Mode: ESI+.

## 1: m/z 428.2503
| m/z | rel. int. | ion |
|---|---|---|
| 70.065 | 24 | C4H8N+ |
| 84.044 | 16 | C4H6NO+ |
| 84.081 | 100 | C5H10N+ |
| 86.096 | 22 | C5H12N+ |
| 129.102 | 47 | C6H13N2O+ |
| 136.062 | 33 | C5H6N5+ |
| 141.103 | 9 |  |
| 143.118 | 35 | C7H15N2O+ |
| 196.108 | 10 | C9H14N3O2+ |
| 214.120 | 15 |  |
| 222.125 | 8 |  |
| 240.134 | 21 | C11H18N3O3+ loss of C8H16N2O3 |
| 244.130 | 18 |  |
| 258.145 | 28 |  |
| 279.147 | 10 |  |
| 299.208 | 9 |  |
| 315.166 | 9 | C13H23N4O5+ loss of C6H11NO |
| 327.203 | 14 | C17H29NO5+• |
Annotation: Ion formula probably C19H34N5O6+. Confidence 0.63. RT 138 s.

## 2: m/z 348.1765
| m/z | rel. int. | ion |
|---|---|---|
| 60.044 | 63 | C2H6NO+ |
| 70.065 | 8 | C4H8N+ |
| 84.044 | 20 | C4H6NO+ |
| 85.028 | 7 | C4H5O2+ |
| 86.096 | 53 | C5H12N+ |
| 87.055 | 14 | C3H7N2O+ |
| 98.060 | 23 | C5H8NO+ |
| 102.055 | 20 | C4H8NO2+ |
| 126.055 | 79 | C6H8NO2+ |
| 132.102 | 21 | C6H14NO2+ |
| 136.062 | 10 |  |
| 144.065 | 14 | C6H10NO3+ |
| 154.050 | 45 | C7H8NO3+ loss of C7H18N2O4 |
| 171.076 | 44 | C7H11N2O3+ loss of C7H15NO4 |
| 189.087 | 100 | C7H13N2O4+ loss of C7H13NO3 |
| 197.128 | 16 | C10H17N2O2+ loss of C4H9NO5 |
| 217.082 | 32 | C8H13N2O5+ loss of C6H13NO2 |
| 243.134 | 10 | C11H19N2O4+ loss of C3H7NO3 |
Annotation: Tentatively Ser-Glu-Ile, CCC(C)C(NC(=O)C(CCC(=O)O)NC(=O)C(N)CO)C(=O)O or a related isomer (C14H25N3O7, [M+H]+). Likely class: Carboxylic acids and derivatives. Confidence 0.52. RT 135 s.
Chance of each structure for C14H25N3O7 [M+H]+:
- 24% Ser-Glu-Leu, CC(C)CC(NC(=O)C(CCC(=O)O)NC(=O)C(N)CO)C(=O)O
- 7% Ser-Glu-Ile, CCC(C)C(NC(=O)C(CCC(=O)O)NC(=O)C(N)CO)C(=O)O
- 69% other

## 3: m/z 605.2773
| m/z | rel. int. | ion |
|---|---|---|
| 84.044 | 40 | C4H6NO+ |
| 86.096 | 100 | C5H12N+ |
| 102.055 | 62 | C4H8NO2+ |
| 134.045 | 24 | C4H8NO4+ |
| 140.070 | 30 | C7H10NO2+ |
| 184.108 | 25 | C8H14N3O2+ |
| 185.092 | 33 | C8H13N2O3+ |
| 194.092 | 19 | C9H12N3O2+ |
| 195.076 | 26 | C9H11N2O3+ |
| 212.103 | 44 | C9H14N3O3+ |
| 213.087 | 29 |  |
| 230.114 | 41 | C9H16N3O4+ |
| 244.129 | 20 | C10H18N3O4+ |
| 247.129 | 32 |  |
| 324.121 | 24 |  |
| 341.146 | 46 |  |
| 342.130 | 29 | C14H20N3O7+ |
| 359.157 | 27 |  |
Annotation: Ion formula probably C24H41N6O12+. The call may need more than this one scan. Confidence 0.63. RT 132 s.

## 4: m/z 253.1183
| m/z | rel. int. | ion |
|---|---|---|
| 60.044 | 70 | C2H6NO+ loss of C10H11NO3 |
| 68.049 | 4 |  |
| 69.044 | 11 | C3H5N2+ loss of C9H12O4 |
| 71.060 | 8 | C3H7N2+ loss of C9H10O4 |
| 81.033 | 8 | C5H5O+ loss of C7H12N2O3 |
| 83.060 | 15 | C4H7N2+ loss of C8H10O4 |
| 87.055 | 3 |  |
| 95.060 | 78 | C5H7N2+ loss of C7H10O4 |
| 110.071 | 3 |  |
| 115.050 | 17 | C4H7N2O2+ loss of C8H10O2 |
| 120.081 | 100 | C8H10N+ loss of C4H7NO4 |
| 124.087 | 7 |  |
| 131.049 | 3 |  |
| 162.091 | 3 |  |
| 163.098 | 4 |  |
| 166.086 | 30 | C9H12NO2+ loss of C3H5NO2 |
| 207.113 | 4 |  |
| 209.104 | 6 |  |
Annotation: Tentatively Ser-phe, NC(CO)C(=O)NC(Cc1ccccc1)C(=O)O or a related isomer (C12H16N2O4, [M+H]+). Likely class: Carboxylic acids and derivatives. Confidence 0.66. RT 141 s.
Chance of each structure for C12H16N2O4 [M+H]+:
- 66% Ser-phe, NC(CO)C(=O)NC(Cc1ccccc1)C(=O)O
- 34% other

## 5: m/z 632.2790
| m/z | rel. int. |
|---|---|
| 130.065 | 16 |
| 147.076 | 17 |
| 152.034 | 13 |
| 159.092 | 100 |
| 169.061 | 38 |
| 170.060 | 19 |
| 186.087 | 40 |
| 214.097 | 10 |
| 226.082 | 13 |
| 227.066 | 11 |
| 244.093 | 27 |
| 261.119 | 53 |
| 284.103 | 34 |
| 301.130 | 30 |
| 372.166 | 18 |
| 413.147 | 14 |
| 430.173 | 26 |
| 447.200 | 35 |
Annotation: Low-mass fragments fit 169.061 C7H9N2O3+, 159.092 C10H11N2+, 147.076 C5H11N2O3+, 130.065 C9H8N+. Possible markers: 159.092 (tryptophan immonium), 130.065 (indole methylene). RT 135 s.

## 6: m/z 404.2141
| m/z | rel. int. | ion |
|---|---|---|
| 74.060 | 88 | C3H8NO+ |
| 86.096 | 54 | C5H12N+ |
| 127.050 | 77 | C5H7N2O2+ |
| 132.102 | 47 | C6H14NO2+ |
| 134.096 | 38 | C9H12N+ |
| 138.055 | 34 | C7H8NO2+ |
| 155.045 | 66 | C6H7N2O3+ |
| 155.081 | 25 | C7H11N2O2+ |
| 156.076 | 15 | C6H10N3O2+ |
| 169.134 | 36 | C9H17N2O+ |
| 172.072 | 82 | C6H10N3O3+ |
| 187.144 | 34 | C9H19N2O2+ |
| 210.087 | 20 | C9H12N3O3+ loss of C7H18N2O4 |
| 215.139 | 100 | C10H19N2O3+ loss of C6H11N3O4 |
| 227.114 | 24 | C9H15N4O3+ loss of C7H15NO4 |
| 233.150 | 79 | C10H21N2O4+ loss of C6H9N3O3 |
| 255.109 | 21 | C10H15N4O4+ loss of C6H15NO3 |
| 273.120 | 33 |  |
Annotation: Ion formula probably C16H30N5O7+. Confidence 0.83. RT 135 s.

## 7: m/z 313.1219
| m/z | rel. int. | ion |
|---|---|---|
| 61.010 | 53 | C2H5S+ |
| 70.065 | 5 | C4H8N+ |
| 74.060 | 5 | C3H8NO+ |
| 84.044 | 2 |  |
| 85.039 | 3 |  |
| 91.054 | 4 | C7H7+ |
| 101.071 | 2 |  |
| 104.053 | 100 | C4H10NS+ |
| 107.049 | 2 |  |
| 119.049 | 8 | C8H7O+ loss of C6H14N2O3S |
| 121.065 | 1 |  |
| 123.044 | 5 | C7H7O2+ loss of C7H14N2O2S |
| 136.076 | 64 | C8H10NO+ loss of C6H11NO3S |
| 147.044 | 5 | C9H7O2+ loss of C5H14N2O2S |
| 150.058 | 2 |  |
| 165.055 | 14 | C9H9O3+ loss of C5H12N2OS |
| 182.081 | 14 | C9H12NO3+ loss of C5H9NOS |
| 265.119 | 2 |  |
Annotation: Likely Methionyl-tyrosine, CSCCC(N)C(=O)NC(Cc1ccc(O)cc1)C(=O)O or a close isomer (C14H20N2O4S, [M+H]+). Likely class: Carboxylic acids and derivatives. Confidence 0.75. RT 133 s.
Chance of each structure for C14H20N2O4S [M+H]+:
- 75% Methionyl-tyrosine, CSCCC(N)C(=O)NC(Cc1ccc(O)cc1)C(=O)O
- 25% other

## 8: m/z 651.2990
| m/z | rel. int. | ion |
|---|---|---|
| 115.086 | 8 | C5H11N2O+ |
| 136.076 | 23 | C8H10NO+ |
| 143.081 | 7 | C6H11N2O2+ |
| 153.102 | 5 | C8H13N2O+ |
| 171.113 | 7 | C8H15N2O2+ |
| 181.097 | 8 | C9H13N2O2+ |
| 199.107 | 7 | C9H15N2O3+ |
| 209.092 | 5 | C10H13N2O3+ |
| 233.128 | 72 | C13H17N2O2+ |
| 244.129 | 6 | C10H18N3O4+ |
| 261.123 | 40 | C14H17N2O3+ |
| 311.124 | 36 |  |
| 344.161 | 6 | C18H22N3O4+ |
| 362.171 | 5 | C18H24N3O5+ |
| 408.177 | 100 | C19H26N3O7+ |
| 491.213 | 9 | C23H31N4O8+ loss of C6H12N2O3 |
| 509.224 | 11 | C23H33N4O9+ loss of C6H10N2O2 |
| 633.289 | 5 | C29H41N6O10+ loss of H2O |
Annotation: Ion formula probably C29H43N6O11+. Confidence 0.51. RT 143 s.

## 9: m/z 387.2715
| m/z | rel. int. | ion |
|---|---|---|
| 70.065 | 100 | C4H8N+ |
| 71.049 | 11 | C4H7O+ |
| 72.080 | 14 | C4H10N+ |
| 84.044 | 10 | C4H6NO+ |
| 86.096 | 19 | C5H12N+ |
| 112.087 | 22 | C5H10N3+ |
| 115.086 | 9 | C5H11N2O+ |
| 132.101 | 8 | C6H14NO2+ |
| 140.082 | 15 | C6H10N3O+ |
| 157.108 | 22 | C6H13N4O+ |
| 169.134 | 35 | C9H17N2O+ |
| 175.119 | 9 | C6H15N4O2+ |
| 211.156 | 49 | C10H19N4O+ loss of C7H16N2O3 |
| 228.182 | 12 | C10H22N5O+ loss of C7H13NO3 |
| 256.175 | 9 |  |
| 257.161 | 13 | C11H21N4O3+ loss of C6H14N2O |
| 274.188 | 25 | C11H24N5O3+ loss of C6H11NO |
| 387.272 | 31 | C17H35N6O4+ precursor |
Annotation: Likely formula C17H34N6O4 ([M+H]+, ion C17H35N6O4+). Likely class: Polypeptides. Confidence 0.96. RT 134 s.
Chance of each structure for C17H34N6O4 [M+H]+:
- 17% Arg-Val-Ile, CCC(C)C(NC(=O)C(NC(=O)C(N)CCCN=C(N)N)C(C)C)C(=O)O
- 9% Arg-Val-Leu, CC(C)CC(NC(=O)C(NC(=O)C(N)CCCN=C(N)N)C(C)C)C(=O)O
- 74% other

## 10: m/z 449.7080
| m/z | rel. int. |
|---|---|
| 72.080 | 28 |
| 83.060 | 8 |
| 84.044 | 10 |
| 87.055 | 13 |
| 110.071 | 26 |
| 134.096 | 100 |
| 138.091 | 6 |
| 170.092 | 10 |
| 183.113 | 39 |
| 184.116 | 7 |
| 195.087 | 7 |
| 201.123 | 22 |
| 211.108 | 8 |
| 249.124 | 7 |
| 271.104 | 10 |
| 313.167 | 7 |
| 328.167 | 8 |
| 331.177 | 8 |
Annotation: Low-mass fragments fit 170.092 C7H12N3O2+, 138.091 C8H12NO+, 134.096 C9H12N+, 110.071 C5H8N3+, 87.055 C3H7N2O+, 84.044 C4H6NO+, 83.060 C4H7N2+, 72.080 C4H10N+. Possible markers: 110.071 (histidine immonium). RT 131 s.

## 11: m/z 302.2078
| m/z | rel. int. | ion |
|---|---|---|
| 69.070 | 10 | C5H9+ |
| 70.065 | 27 | C4H8N+ |
| 72.080 | 38 | C4H10N+ |
| 84.081 | 52 | C5H10N+ |
| 85.064 | 4 |  |
| 86.096 | 100 | C5H12N+ |
| 100.075 | 4 | C5H10NO+ |
| 129.102 | 43 | C6H13N2O+ loss of C8H15NO3 |
| 130.087 | 9 | C6H12NO2+ loss of C8H16N2O2 |
| 134.096 | 9 | C9H12N+ loss of C5H16N2O4 |
| 136.076 | 10 | C8H10NO+ loss of C6H18N2O3 |
| 171.114 | 6 |  |
| 185.164 | 10 | C10H21N2O+ loss of C4H7NO3 |
| 189.123 | 44 | C8H17N2O3+ loss of C6H11NO |
| 197.164 | 5 | C11H21N2O+ loss of C3H7NO3 |
| 210.239 | 4 |  |
| 260.028 | 4 |  |
Annotation: Likely formula C14H27N3O4 ([M+H]+, ion C14H28N3O4+). A better scan would help confirm this. Confidence 0.80. RT 134 s.
Chance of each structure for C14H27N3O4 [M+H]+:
- 17% Ile-Val-Ala, CCC(C)C(N)C(=O)NC(C(=O)NC(C)C(=O)O)C(C)C
- 3% Val-Ile-Ala, CCC(C)C(NC(=O)C(N)C(C)C)C(=O)NC(C)C(=O)O
- 80% other

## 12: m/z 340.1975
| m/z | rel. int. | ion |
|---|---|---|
| 70.065 | 88 | C4H8N+ |
| 84.080 | 100 | C5H10N+ |
| 86.096 | 5 | C5H12N+ |
| 111.091 | 6 | C6H11N2+ |
| 116.071 | 5 | C5H10NO2+ |
| 128.118 | 20 | C6H14N3+ |
| 129.102 | 5 | C6H13N2O+ |
| 163.086 | 7 | C9H11N2O+ loss of C6H15N3O3 |
| 166.098 | 9 | C8H12N3O+ loss of C7H14N2O3 |
| 181.097 | 6 | C9H13N2O2+ loss of C6H13N3O2 |
| 181.133 | 42 | C10H17N2O+ loss of C5H9N3O3 |
| 191.081 | 28 | C10H11N2O2+ loss of C5H15N3O2 |
| 196.061 | 13 | C9H10NO4+ loss of C6H16N4 |
| 198.125 | 5 |  |
| 208.108 | 50 | C10H14N3O2+ loss of C5H12N2O2 |
| 226.120 | 7 |  |
| 323.171 | 6 | C15H23N4O4+ loss of NH3 |
| 340.198 | 10 | C15H26N5O4+ precursor |
Annotation: Ion formula probably C15H26N5O4+. Confidence 0.51. RT 133 s.

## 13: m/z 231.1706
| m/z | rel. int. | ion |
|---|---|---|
| 55.054 | 14 | C4H7+ loss of C7H16N2O3 |
| 69.070 | 1 |  |
| 72.080 | 100 | C4H10N+ loss of C7H13NO3 |
| 86.096 | 99 | C5H12N+ loss of C6H11NO3 |
| 118.086 | 2 |  |
| 132.102 | 2 |  |
Annotation: Tentatively ValylIsoleucine, CCC(C)C(NC(=O)C(N)C(C)C)C(=O)O or a related isomer (C11H22N2O3, [M+H]+). Confidence 0.55. RT 142 s.

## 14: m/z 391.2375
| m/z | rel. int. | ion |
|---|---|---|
| 70.065 | 6 | C4H8N+ |
| 84.081 | 100 | C5H10N+ |
| 86.096 | 9 | C5H12N+ |
| 101.107 | 5 | C5H13N2+ |
| 104.052 | 9 | C4H10NS+ |
| 129.102 | 89 | C6H13N2O+ |
| 132.102 | 4 |  |
| 143.118 | 3 |  |
| 149.023 | 24 | C8H5O3+ |
| 167.118 | 9 | C9H15N2O+ |
| 185.056 | 4 | C7H9N2O4+ |
| 189.123 | 4 | C8H17N2O3+ |
| 215.121 | 4 |  |
| 225.107 | 4 |  |
| 230.139 | 4 |  |
| 260.143 | 5 | C11H22N3O2S+ loss of C6H13NO2 |
| 263.143 | 4 |  |
| 391.236 | 5 | C17H35N4O4S+ precursor |
Annotation: Tentatively Leu-Lys-Met, CSCCC(NC(=O)C(CCCCN)NC(=O)C(N)CC(C)C)C(=O)O or a related isomer (C17H34N4O4S, [M+H]+). Likely class: Polypeptides. Confidence 0.51. RT 140 s.

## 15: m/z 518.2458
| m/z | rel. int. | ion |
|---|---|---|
| 84.044 | 16 | C4H6NO+ |
| 86.096 | 31 | C5H12N+ |
| 88.039 | 29 | C3H6NO2+ |
| 102.055 | 17 | C4H8NO2+ |
| 141.066 | 15 | C6H9N2O2+ |
| 159.076 | 66 | C6H11N2O3+ |
| 161.092 | 18 | C6H13N2O3+ |
| 187.071 | 44 | C7H11N2O4+ |
| 197.128 | 100 | C10H17N2O2+ |
| 215.139 | 80 | C10H19N2O3+ |
| 225.123 | 49 | C11H17N2O3+ |
| 229.117 | 7 | C10H17N2O4+ |
| 243.134 | 13 | C11H19N2O4+ |
| 258.108 | 10 | C10H16N3O5+ |
| 276.119 | 14 | C10H18N3O6+ |
| 340.150 | 71 | C15H22N3O6+ loss of C6H14N2O4 |
| 358.161 | 16 | C15H24N3O7+ loss of C6H12N2O3 |
| 411.188 | 12 | C18H27N4O7+ loss of C3H9NO3 |
Annotation: Ion formula probably C21H36N5O10+. Confidence 0.69. RT 137 s.

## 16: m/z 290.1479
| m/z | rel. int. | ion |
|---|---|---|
| 60.081 | 49 | C3H10N+ |
| 61.084 | 14 |  |
| 70.065 | 6 | C4H8N+ |
| 82.029 | 2 |  |
| 83.013 | 1 |  |
| 84.044 | 14 | C4H6NO+ |
| 84.080 | 3 |  |
| 85.048 | 6 |  |
| 86.096 | 3 |  |
| 128.034 | 100 | C5H6NO3+ loss of C8H15N2Na |
| 129.037 | 57 |  |
| 131.081 | 1 |  |
| 136.076 | 2 |  |
| 143.118 | 6 | C7H15N2O+ loss of C6H6NNaO2 |
| 144.121 | 7 |  |
| 170.081 | 3 |  |
| 171.084 | 4 |  |
| 290.148 | 9 | C13H21N3NaO3+ precursor |
Annotation: Likely formula C13H21N3O3 ([M+Na]+, ion C13H21N3NaO3+). Likely class: Carboxylic acids and derivatives. Another ion of the same compound would help confirm this. Confidence 0.88. RT 136 s.

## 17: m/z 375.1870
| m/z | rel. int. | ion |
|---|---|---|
| 70.029 | 22 | C3H4NO+ |
| 84.045 | 79 | C4H6NO+ |
| 86.097 | 74 | C5H12N+ |
| 87.056 | 55 | C3H7N2O+ |
| 102.055 | 100 | C4H8NO2+ |
| 132.103 | 27 | C6H14NO2+ |
| 157.062 | 38 |  |
| 171.078 | 22 |  |
| 181.062 | 42 |  |
| 185.057 | 26 |  |
| 197.130 | 25 |  |
| 198.088 | 17 | C10H14O4+• |
| 199.072 | 30 |  |
| 216.100 | 79 |  |
| 226.084 | 52 |  |
| 243.136 | 17 | C14H17N3O+• |
| 244.095 | 27 | C12H12N4O2+• |
| 277.121 | 17 |  |
Annotation: Tentatively Asn-Glu-Ile, CCC(C)C(NC(=O)C(CCC(=O)O)NC(=O)C(N)CC(N)=O)C(=O)O or a related isomer (C15H26N4O7, [M+H]+). Likely class: Polypeptides. Confidence 0.52. RT 131 s.
Chance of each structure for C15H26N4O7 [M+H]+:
- 34% Asn-Glu-Ile, CCC(C)C(NC(=O)C(CCC(=O)O)NC(=O)C(N)CC(N)=O)C(=O)O
- 3% Asn-Glu-Leu, CC(C)CC(NC(=O)C(CCC(=O)O)NC(=O)C(N)CC(N)=O)C(=O)O
- 63% other

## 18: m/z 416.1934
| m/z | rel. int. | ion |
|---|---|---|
| 83.060 | 3 |  |
| 95.060 | 16 | C5H7N2+ |
| 107.060 | 4 |  |
| 110.071 | 31 | C5H8N3+ |
| 112.087 | 9 | C5H10N3+ |
| 124.087 | 100 | C6H10N3+ |
| 134.097 | 91 | C9H12N+ |
| 136.087 | 11 | C7H10N3+ |
| 146.097 | 27 | C10H12N+ |
| 148.112 | 15 | C10H14N+ |
| 156.077 | 71 | C6H10N3O2+ |
| 168.077 | 15 | C7H10N3O2+ |
| 209.104 | 5 | C9H13N4O2+ |
| 211.119 | 4 |  |
| 215.118 | 9 | C13H15N2O+ |
| 249.124 | 6 | C13H17N2O3+ loss of C7H9N3O2 |
| 261.124 | 9 | C14H17N2O3+ loss of C6H9N3O2 |
| 416.194 | 4 | C20H26N5O5+ precursor |
Annotation: Likely formula C20H25N5O5 ([M+H]+, ion C20H26N5O5+). Likely class: Carboxylic acids and derivatives. Confidence 0.73. RT 140 s.

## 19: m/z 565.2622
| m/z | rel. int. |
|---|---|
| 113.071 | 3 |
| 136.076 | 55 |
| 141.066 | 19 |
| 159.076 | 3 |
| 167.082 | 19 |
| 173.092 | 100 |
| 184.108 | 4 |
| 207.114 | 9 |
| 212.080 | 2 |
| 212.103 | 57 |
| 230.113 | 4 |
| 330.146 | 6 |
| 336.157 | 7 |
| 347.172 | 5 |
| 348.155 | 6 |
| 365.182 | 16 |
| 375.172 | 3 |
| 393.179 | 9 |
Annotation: Low-mass fragments fit 173.092 C7H13N2O3+, 167.082 C8H11N2O2+, 141.066 C6H9N2O2+, 136.076 C8H10NO+. Possible markers: 136.076 (tyrosine immonium). RT 132 s.

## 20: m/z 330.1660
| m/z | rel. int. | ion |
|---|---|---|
| 70.065 | 100 | C4H8N+ |
| 72.080 | 3 |  |
| 74.060 | 4 |  |
| 83.060 | 4 |  |
| 84.044 | 5 | C4H6NO+ |
| 84.081 | 9 | C5H10N+ |
| 86.096 | 19 | C5H12N+ |
| 116.071 | 7 | C5H10NO2+ |
| 128.035 | 4 |  |
| 134.097 | 4 |  |
| 136.063 | 3 |  |
| 139.123 | 31 | C8H15N2+ loss of C6H9NO6 |
| 183.149 | 6 | C10H19N2O+ loss of C4H5NO5 |
| 185.128 | 9 | C9H17N2O2+ loss of C5H7NO4 |
| 187.072 | 12 | C7H11N2O4+ loss of C7H13NO2 |
| 189.088 | 4 | C7H13N2O4+ loss of C7H11NO2 |
| 217.119 | 30 | C9H17N2O4+ loss of C5H7NO2 |
| 330.167 | 5 | C14H24N3O6+ precursor |
Annotation: Ion formula probably C14H24N3O6+. Confidence 0.51. RT 138 s.

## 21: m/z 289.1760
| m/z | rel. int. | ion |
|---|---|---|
| 60.081 | 41 | C3H10N+ |
| 82.029 | 2 |  |
| 83.013 | 1 |  |
| 84.044 | 13 | C4H6NO+ |
| 84.081 | 1 |  |
| 100.039 | 1 |  |
| 128.034 | 100 | C5H6NO3+ loss of C8H19NO2 |
| 143.118 | 9 | C7H15N2O+ loss of C6H10O4 |
| 170.082 | 5 | C8H12NO3+ loss of C5H13NO2 |
Annotation: Ion formula probably C13H25N2O5+. Confidence 0.57. RT 139 s.

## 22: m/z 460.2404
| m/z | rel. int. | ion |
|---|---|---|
| 70.065 | 8 | C4H8N+ |
| 84.044 | 9 | C4H6NO+ |
| 84.080 | 5 | C5H10N+ |
| 86.096 | 100 | C5H12N+ |
| 141.065 | 6 | C6H9N2O2+ |
| 157.134 | 10 | C8H17N2O+ |
| 169.061 | 22 | C7H9N2O3+ |
| 187.071 | 21 | C7H11N2O4+ |
| 197.128 | 7 | C10H17N2O2+ |
| 203.139 | 23 | C9H19N2O3+ |
| 212.103 | 17 | C9H14N3O3+ |
| 240.099 | 12 | C12H16O5+• |
| 242.150 | 7 | C11H20N3O3+ |
| 243.133 | 4 | C11H19N2O4+ |
| 251.000 | 4 |  |
| 258.108 | 21 | C10H16N3O5+ |
| 325.186 | 6 | C15H25N4O4+ loss of C4H9NO4 |
| 343.199 | 8 |  |
Annotation: Ion formula probably C19H34N5O8+. The call may need more than this one scan. Confidence 0.69. RT 143 s.

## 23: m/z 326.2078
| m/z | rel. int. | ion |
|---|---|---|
| 70.065 | 100 | C4H8N+ |
| 84.044 | 1 |  |
| 84.080 | 2 |  |
| 86.096 | 11 | C5H12N+ |
| 98.060 | 6 | C5H8NO+ |
| 116.070 | 17 | C5H10NO2+ |
| 183.149 | 9 | C10H19N2O+ loss of C6H9NO3 |
| 211.144 | 4 | C11H19N2O2+ loss of C5H9NO2 |
| 213.123 | 40 | C10H17N2O3+ loss of C6H11NO |
Annotation: Tentatively Ile-Pro-Pro, CCC(C)C(N)C(=O)N1CCCC1C(=O)N1CCCC1C(=O)O or a related isomer (C16H27N3O4, [M+H]+). Likely class: Polypeptides. Confidence 0.57. RT 140 s.
Chance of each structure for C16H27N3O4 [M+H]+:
- 57% Ile-Pro-Pro, CCC(C)C(N)C(=O)N1CCCC1C(=O)N1CCCC1C(=O)O
- 13% Leu-Pro-Pro, CC(C)CC(N)C(=O)N1CCCC1C(=O)N1CCCC1C(=O)O
- 30% other

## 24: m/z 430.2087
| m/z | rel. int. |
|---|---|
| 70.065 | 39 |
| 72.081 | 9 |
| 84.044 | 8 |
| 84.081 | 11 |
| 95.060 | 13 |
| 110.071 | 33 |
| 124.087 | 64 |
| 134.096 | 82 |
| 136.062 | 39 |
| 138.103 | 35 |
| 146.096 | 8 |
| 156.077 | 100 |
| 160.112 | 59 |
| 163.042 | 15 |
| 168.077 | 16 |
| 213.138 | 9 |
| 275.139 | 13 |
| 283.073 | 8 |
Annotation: Formula candidates: C21H28N5O5+ 0.49. Low-mass fragments fit 160.112 C11H14N+, 156.077 C6H10N3O2+, 146.096 C10H12N+, 138.103 C7H12N3+, 136.062 C5H6N5+, 134.096 C9H12N+, 124.087 C6H10N3+, 110.071 C5H8N3+, 95.060 C5H7N2+, 84.081 C5H10N+, 84.044 C4H6NO+, 72.081 C4H10N+, 70.065 C4H8N+. Possible markers: 136.062 (protonated adenine), 110.071 (histidine immonium), 70.065 (proline immonium). RT 140 s.

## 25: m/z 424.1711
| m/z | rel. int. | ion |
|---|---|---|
| 70.065 | 7 | C4H8N+ |
| 74.060 | 6 | C3H8NO+ |
| 105.070 | 7 | C8H9+ |
| 120.081 | 21 | C8H10N+ |
| 130.050 | 4 | C5H8NO3+ |
| 136.076 | 7 | C8H10NO+ |
| 146.097 | 10 | C10H12N+ |
| 148.112 | 25 | C10H14N+ |
| 158.096 | 10 | C11H12N+ |
| 162.091 | 5 | C10H12NO+ |
| 176.107 | 100 | C11H14NO+ |
| 182.069 | 6 |  |
| 204.102 | 12 | C12H14NO2+ |
| 221.077 | 17 | C7H13N2O6+ |
| 231.062 | 6 |  |
| 273.124 | 9 |  |
| 291.135 | 9 |  |
| 424.171 | 7 | C19H26N3O8+ precursor |
Annotation: Likely formula C19H25N3O8 ([M+H]+, ion C19H26N3O8+). A better scan would help confirm this. Confidence 0.76. RT 131 s.
Chance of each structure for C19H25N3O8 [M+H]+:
- 47% Glu-Phe-Glu, NC(CCC(=O)O)C(=O)NC(Cc1ccccc1)C(=O)NC(CCC(=O)O)C(=O)O
- 53% other

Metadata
Organism: Amycolatopsis japonicum
Acquired on: Orbitrap ID-X
Study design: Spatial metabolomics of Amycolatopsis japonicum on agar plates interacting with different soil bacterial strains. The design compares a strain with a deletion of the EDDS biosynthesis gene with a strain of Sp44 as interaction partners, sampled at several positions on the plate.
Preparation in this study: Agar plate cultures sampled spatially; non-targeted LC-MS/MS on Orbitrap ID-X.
This injection: setting: agar plate
Project: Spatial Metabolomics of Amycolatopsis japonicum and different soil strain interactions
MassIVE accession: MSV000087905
